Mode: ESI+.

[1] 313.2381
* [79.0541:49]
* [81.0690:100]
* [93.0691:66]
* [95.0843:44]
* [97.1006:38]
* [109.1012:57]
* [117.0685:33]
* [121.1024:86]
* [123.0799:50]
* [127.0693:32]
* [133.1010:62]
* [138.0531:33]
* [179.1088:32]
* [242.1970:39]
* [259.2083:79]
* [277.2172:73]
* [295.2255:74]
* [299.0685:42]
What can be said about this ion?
Composition C18H33O4+; not identified further. Eluted at 3.9 min.

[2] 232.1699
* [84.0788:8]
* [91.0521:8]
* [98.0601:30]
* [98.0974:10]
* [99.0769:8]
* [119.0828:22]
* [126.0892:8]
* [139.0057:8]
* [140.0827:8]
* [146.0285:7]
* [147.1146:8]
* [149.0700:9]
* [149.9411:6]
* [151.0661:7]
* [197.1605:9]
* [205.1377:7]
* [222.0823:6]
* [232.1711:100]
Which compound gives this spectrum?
Ion C15H22NO+, likely [M+H]+ of C15H21NO; structure open. Eluted at 3.9 min.

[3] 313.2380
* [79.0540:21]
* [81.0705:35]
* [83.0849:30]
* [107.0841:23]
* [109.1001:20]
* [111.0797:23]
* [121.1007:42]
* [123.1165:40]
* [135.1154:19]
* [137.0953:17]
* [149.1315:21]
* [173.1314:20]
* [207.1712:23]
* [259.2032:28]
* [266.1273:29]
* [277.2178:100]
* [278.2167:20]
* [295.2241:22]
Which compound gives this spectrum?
Composition C18H33O4+; not identified further. Eluted at 3.9 min.

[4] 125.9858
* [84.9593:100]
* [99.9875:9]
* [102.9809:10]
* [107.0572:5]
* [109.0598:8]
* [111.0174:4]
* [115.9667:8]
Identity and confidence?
Reads as inorganic or metal-containing ion. Estimated probability 0.65. Eluted at 3.9 min.

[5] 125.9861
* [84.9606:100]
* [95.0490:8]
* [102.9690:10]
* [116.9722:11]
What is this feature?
Likely calcium adduct ion: CaC3H4NO2+. A better scan would help confirm this. Estimated probability 0.82. Eluted at 3.9 min.

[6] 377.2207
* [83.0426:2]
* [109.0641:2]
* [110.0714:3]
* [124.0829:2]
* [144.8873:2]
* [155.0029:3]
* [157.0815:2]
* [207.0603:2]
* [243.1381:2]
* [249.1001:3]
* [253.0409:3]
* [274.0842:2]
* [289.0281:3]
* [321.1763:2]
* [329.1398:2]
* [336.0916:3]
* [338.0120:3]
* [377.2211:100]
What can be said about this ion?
Best ion formula, uncertain: C22H30N2NaO2+. This ion alone may not settle the call. Eluted at 4.0 min.

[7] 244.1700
* [98.0604:100] [C5H8NO+]
* [113.0606:13]
* [117.0734:7]
* [119.0833:10]
* [130.0773:9]
* [131.0877:21]
* [132.0852:10]
* [134.0338:7]
* [143.0840:10]
* [159.1171:26] [C12H15+]
* [159.9734:8]
* [179.1081:10]
* [191.1752:10]
* [204.0782:7]
* [205.0049:8]
* [209.0824:7]
* [223.0368:8]
* [244.1696:86] [C16H22NO+ (precursor)]
What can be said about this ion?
Best ion formula, uncertain: C16H22NO+. Estimated probability 0.84. Eluted at 4.0 min.

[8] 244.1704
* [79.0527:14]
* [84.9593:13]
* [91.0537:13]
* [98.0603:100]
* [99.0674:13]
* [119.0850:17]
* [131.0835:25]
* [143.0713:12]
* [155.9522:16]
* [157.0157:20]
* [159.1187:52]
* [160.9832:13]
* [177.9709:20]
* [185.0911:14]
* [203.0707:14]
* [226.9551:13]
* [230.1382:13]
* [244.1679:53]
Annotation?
Small ions: 119.0850 C9H11+, 91.0537 C7H7+. Eluted at 4.0 min.

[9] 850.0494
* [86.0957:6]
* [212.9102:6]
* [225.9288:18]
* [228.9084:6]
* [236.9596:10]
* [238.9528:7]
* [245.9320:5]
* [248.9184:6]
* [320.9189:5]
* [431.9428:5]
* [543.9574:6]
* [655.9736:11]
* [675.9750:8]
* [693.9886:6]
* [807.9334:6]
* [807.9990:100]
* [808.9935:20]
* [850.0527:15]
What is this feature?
Losses from the precursor: C3H6 to 807.9990. Small ions: 86.0957 C5H12N+. Eluted at 4.0 min.

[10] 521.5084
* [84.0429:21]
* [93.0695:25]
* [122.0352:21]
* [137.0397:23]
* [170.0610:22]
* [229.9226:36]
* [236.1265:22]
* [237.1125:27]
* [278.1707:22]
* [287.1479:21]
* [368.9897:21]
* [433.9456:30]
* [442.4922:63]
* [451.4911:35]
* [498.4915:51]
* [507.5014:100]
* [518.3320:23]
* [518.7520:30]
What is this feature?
Small ions: 93.0695 C7H9+. Eluted at 4.0 min.

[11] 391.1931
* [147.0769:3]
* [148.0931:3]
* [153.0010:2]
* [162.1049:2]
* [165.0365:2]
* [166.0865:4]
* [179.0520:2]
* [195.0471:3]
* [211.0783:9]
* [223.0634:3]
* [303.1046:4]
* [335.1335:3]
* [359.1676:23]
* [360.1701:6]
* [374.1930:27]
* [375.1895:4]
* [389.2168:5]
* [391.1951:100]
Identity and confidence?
Losses from the precursor: CH4O to 359.1676. Eluted at 4.0 min.

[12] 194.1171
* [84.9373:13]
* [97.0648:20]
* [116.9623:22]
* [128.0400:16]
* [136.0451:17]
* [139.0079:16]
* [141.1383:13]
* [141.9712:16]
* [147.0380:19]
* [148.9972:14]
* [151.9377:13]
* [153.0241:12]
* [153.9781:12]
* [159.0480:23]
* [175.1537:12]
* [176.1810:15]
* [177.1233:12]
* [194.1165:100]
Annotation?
Composition C11H16NO2+; not identified further. A better scan would help confirm this. Some main peaks are unassigned, so the spectrum may be mixed. Eluted at 4.0 min.

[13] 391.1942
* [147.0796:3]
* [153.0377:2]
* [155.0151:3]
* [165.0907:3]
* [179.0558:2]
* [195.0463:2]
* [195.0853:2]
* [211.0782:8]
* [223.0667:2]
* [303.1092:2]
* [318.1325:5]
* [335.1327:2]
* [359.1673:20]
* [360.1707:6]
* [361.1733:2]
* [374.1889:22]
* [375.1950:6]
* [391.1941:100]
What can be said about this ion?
Losses from the precursor: CH4O to 359.1673, C4H8 to 335.1327. Eluted at 4.1 min.

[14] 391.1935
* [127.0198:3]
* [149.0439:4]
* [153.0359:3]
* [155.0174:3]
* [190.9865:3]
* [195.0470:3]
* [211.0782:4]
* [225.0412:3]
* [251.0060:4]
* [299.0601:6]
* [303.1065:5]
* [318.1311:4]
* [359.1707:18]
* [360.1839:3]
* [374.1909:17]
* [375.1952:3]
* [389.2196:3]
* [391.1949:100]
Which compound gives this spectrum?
No annotation. Eluted at 4.1 min.

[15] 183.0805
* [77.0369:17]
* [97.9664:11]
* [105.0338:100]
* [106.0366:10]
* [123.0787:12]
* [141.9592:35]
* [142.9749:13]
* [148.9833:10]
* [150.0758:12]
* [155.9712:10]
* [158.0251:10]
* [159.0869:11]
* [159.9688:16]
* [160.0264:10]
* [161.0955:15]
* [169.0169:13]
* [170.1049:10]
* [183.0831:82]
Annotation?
Losses from the precursor: C6H6 to 105.0338. Eluted at 4.1 min.

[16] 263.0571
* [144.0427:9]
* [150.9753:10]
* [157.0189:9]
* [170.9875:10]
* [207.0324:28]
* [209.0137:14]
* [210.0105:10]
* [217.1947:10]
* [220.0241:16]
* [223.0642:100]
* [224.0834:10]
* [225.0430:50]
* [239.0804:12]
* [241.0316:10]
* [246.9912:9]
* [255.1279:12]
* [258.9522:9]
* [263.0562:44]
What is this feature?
Reads as siloxane background ion. A better scan would help confirm this. Estimated probability 0.93. Eluted at 4.1 min.

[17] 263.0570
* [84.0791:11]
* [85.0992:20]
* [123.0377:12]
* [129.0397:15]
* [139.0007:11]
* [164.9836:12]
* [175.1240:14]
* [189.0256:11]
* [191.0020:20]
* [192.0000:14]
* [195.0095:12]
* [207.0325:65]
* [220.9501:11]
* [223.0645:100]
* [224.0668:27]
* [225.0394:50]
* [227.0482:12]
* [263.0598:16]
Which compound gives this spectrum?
Reads as siloxane background ion. A better scan would help confirm this. Estimated probability 0.93. Eluted at 4.1 min.

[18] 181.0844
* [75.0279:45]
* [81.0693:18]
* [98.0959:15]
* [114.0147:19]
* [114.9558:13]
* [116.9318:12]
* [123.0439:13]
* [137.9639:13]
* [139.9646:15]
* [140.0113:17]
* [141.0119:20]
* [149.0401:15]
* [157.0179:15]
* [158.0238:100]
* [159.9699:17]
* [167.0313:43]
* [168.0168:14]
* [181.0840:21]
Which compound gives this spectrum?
Small ions: 81.0693 C6H9+. Eluted at 4.1 min.

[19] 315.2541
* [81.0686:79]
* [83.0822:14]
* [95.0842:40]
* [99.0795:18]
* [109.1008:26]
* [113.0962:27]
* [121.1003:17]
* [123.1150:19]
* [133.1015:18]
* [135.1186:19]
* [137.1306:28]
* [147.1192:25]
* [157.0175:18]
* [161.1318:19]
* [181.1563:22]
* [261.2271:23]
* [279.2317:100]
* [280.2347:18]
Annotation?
Composition C18H35O4+; not identified further. A better scan would help confirm this. Eluted at 4.2 min.

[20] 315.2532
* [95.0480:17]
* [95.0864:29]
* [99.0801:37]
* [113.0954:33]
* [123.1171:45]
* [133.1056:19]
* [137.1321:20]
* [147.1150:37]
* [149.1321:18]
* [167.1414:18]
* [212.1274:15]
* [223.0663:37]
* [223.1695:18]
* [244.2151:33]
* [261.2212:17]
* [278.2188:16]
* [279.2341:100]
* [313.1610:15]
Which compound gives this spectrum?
Composition C18H35O4+; not identified further. Eluted at 4.2 min.

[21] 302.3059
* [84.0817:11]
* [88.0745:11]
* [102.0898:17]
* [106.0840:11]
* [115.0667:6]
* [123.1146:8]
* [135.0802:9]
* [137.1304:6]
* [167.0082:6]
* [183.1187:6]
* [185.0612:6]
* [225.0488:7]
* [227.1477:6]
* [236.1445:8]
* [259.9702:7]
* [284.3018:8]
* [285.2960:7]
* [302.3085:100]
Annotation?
Small ions: 84.0817 C5H10N+. Eluted at 4.2 min.

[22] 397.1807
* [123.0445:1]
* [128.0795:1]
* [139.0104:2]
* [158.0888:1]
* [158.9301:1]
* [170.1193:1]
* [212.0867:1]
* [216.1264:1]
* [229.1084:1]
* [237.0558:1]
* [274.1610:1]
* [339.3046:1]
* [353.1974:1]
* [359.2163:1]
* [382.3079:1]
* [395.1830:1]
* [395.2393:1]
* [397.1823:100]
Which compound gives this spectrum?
Best ion formula, uncertain: C22H30NaO3S+. This ion alone may not settle the call. Eluted at 4.2 min.

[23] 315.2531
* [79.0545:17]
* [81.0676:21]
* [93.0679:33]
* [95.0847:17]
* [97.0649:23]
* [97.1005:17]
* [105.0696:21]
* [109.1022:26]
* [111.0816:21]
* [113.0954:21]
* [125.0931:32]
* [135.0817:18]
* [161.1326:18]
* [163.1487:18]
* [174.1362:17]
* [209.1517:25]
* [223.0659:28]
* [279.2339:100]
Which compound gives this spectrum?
Small ions: 111.0816 C7H11O+, 109.1022 C8H13+, 105.0696 C8H9+, 97.1005 C7H13+, 79.0545 C6H7+. Eluted at 4.3 min.

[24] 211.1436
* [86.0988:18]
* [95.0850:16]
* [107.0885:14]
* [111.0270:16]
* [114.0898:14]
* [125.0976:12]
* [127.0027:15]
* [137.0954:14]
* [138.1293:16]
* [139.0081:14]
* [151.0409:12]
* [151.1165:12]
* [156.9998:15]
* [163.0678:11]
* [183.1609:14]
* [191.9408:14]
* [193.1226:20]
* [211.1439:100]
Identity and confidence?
Best ion formula, uncertain: C11H19N2O2+. A better scan would help confirm this. Some main peaks are unassigned, so the spectrum may be mixed. Eluted at 4.3 min.

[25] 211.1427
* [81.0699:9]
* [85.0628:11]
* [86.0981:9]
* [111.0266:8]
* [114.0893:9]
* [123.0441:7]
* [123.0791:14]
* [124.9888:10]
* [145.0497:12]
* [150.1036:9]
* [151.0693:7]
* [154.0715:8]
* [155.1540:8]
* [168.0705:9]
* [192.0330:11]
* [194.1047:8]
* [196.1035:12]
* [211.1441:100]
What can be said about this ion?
Small ions: 155.1540 C9H19N2+, 81.0699 C6H9+. Eluted at 4.3 min.

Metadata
Sample origin: Eggerthella lenta
Acquired on: maXis
Preparation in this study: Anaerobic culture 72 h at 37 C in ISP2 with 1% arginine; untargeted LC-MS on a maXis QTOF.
Time: 72 h
Medium: ISP2 with 1% arginine
Setting: anaerobic, 37 C
Strain: MR1n12
Method: maXis
Project: UCSF E lenta cultures of 30 isolates
